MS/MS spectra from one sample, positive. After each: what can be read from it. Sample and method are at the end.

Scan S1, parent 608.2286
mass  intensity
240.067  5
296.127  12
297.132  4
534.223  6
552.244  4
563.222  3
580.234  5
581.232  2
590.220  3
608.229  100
Precursor loses H2O to 590.220, CO to 580.234. tR 3.1 min.

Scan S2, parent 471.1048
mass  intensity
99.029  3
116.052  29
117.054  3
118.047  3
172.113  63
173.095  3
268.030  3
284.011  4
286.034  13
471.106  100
Probably not a sample metabolite as such: aluminium adduct ion, AlC17H25O12Na+. (p = 0.61). tR 5.5 min.

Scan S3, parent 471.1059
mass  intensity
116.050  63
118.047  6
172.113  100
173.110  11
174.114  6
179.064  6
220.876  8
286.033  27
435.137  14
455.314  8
Fragments with one fitting formula: 172.113 C12H14N+, 116.050 C8H6N+. tR 5.9 min.

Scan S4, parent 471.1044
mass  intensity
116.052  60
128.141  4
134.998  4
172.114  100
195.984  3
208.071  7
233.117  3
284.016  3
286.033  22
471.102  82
Probably not a sample metabolite as such: aluminium adduct ion, AlC17H25O12Na+. (p = 0.61). tR 6.3 min.

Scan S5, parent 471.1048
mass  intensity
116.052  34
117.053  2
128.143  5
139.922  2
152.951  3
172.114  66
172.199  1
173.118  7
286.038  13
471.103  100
Probably not a sample metabolite as such: aluminium adduct ion, AlC17H25O12Na+. (p = 0.61). tR 5.4 min.

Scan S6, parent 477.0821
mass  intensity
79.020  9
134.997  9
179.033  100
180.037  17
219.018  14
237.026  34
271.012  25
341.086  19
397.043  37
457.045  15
No confident match or formula. tR 1.7 min.

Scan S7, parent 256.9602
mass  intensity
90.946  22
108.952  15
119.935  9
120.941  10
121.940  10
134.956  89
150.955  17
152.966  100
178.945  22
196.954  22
Reads as inorganic or metal-containing ion. (p = 0.80). tR 8.0 min.

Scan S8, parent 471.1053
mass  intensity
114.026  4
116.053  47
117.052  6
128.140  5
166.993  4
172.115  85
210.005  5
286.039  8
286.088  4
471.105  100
Probably not a sample metabolite as such: aluminium adduct ion, AlC17H25O12Na+. (p = 0.61). tR 5.1 min.

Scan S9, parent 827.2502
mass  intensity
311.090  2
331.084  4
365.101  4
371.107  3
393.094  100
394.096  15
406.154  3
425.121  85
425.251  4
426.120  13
Best ion formula, uncertain: C42H44NaO16+. (p = 0.84). tR 2.8 min.
Assigned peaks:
  393.094 C20H18NaO7+

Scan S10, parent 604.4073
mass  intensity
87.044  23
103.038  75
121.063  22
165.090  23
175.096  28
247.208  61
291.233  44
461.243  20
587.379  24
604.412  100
Fragments with one fitting formula: 103.038 C4H7O3+, 87.044 C4H7O2+. tR 4.1 min.

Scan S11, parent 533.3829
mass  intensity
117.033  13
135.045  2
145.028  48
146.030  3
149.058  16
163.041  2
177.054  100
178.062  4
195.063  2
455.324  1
Likely COc1cc(C=CC(=O)OCCCCCCCCCCCCCCCCCCCCCC(=O)O)ccc1O or a close isomer (C32H52O6, [M+H]+). Likely class: Cinnamic acids and derivatives. (p = 0.71). tR 5.2 min.
Structure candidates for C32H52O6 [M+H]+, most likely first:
  COc1cc(C=CC(=O)OCCCCCCCCCCCCCCCCCCCCCC(=O)O)ccc1O: 0.71
  none of these: 0.29
Assigned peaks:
  117.033 C8H5O+
  145.028 C9H5O2+
  177.054 C10H9O3+

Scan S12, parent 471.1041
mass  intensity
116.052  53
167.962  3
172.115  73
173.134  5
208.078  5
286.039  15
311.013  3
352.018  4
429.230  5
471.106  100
Probably not a sample metabolite as such: aluminium adduct ion, AlC17H25O12Na+. (p = 0.61). tR 6.8 min.

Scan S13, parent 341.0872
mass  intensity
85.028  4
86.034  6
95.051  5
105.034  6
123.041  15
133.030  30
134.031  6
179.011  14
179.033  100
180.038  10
Best ion formula, uncertain: C15H17O9+. This scan alone may not settle the call. (p = 0.84). tR 1.6 min.
Structure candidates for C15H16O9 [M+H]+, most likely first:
  Daphnin, O=c1ccc2ccc(OC3OC(CO)C(O)C(O)C3O)c(O)c2o1: 0.06
  Esculin, O=c1ccc2cc(OC3OC(CO)C(O)C(O)C3O)c(O)cc2o1: 0.04
  O=c1oc2cc(OC3OC(CO)C(O)C(O)C3O)ccc2cc1O: 0.04
  O=c1ccc2c(O)cc(OC3OC(CO)C(O)C(O)C3O)cc2o1: 0.04
  O=c1oc2cc(O)ccc2cc1OC1OC(CO)C(O)C(O)C1O: 0.03
  none of these: 0.79
Assigned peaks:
  85.028 C4H5O2+
  105.034 C7H5O+
  179.033 C9H7O4+ loss of C6H10O5

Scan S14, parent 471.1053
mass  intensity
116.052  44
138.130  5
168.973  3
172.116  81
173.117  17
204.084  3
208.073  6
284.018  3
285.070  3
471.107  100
Candidate ion formulas, none certain: C19H23N2O10S+ 0.45. tR 6.6 min.

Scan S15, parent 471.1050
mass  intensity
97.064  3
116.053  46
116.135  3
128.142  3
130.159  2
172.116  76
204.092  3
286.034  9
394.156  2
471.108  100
Probably not a sample metabolite as such: aluminium adduct ion, AlC17H25O12Na+. (p = 0.61). tR 7.4 min.

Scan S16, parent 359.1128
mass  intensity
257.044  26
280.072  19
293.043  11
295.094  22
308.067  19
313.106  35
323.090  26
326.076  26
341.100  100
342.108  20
Ion C19H19O7+, likely [M+H]+ of C19H18O7; structure open. tR 2.7 min.

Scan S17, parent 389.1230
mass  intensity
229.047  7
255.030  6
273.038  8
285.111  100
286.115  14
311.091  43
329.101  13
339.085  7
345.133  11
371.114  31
Ion C20H21O8+, likely [M+H]+ of C20H20O8; structure open. (p = 0.82). tR 2.6 min.
Assigned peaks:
  273.038 C14H9O6+ loss of C6H12O2
  285.111 C17H17O4+ loss of C3H4O4
  311.091 C18H15O5+ loss of C2H6O3
  329.101 C18H17O6+ loss of C2H4O2
  339.085 C19H15O6+ loss of CH6O2
  345.133 C19H21O6+ loss of CO2
  371.114 C20H19O7+ loss of H2O

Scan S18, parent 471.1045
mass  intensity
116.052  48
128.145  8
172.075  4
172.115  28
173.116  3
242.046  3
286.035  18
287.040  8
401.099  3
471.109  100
Probably not a sample metabolite as such: aluminium adduct ion, AlC17H25O12Na+. (p = 0.61). tR 7.3 min.

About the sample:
Mass spectrometer: Maxis II HD Bruker q-TOF
Sample metadata: run type: standard; material: 1-(3-acetyl-2,4,6-trihydroxyphenyl)ethanone
Dataset: NIH NGC Natural Products 2406 Standards analyzed by untargeted LC-MS/MS in positive ionization mode - part 1
Tags: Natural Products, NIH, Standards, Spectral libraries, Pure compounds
